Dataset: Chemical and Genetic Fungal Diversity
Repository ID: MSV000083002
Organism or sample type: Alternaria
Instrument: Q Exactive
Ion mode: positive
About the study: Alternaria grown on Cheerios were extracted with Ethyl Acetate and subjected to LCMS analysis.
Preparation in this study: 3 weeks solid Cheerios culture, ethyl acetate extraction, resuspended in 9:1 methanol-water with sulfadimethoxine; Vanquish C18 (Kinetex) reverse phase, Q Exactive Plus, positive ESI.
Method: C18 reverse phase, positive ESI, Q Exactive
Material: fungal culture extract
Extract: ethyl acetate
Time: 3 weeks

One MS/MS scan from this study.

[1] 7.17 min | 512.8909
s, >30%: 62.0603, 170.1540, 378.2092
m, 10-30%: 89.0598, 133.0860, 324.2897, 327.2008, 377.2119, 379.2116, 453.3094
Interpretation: Small ions: 170.1540 C10H20NO+, 133.0860 C6H13O3+, 89.0598 C4H9O2+, 62.0603 C2H8NO+.
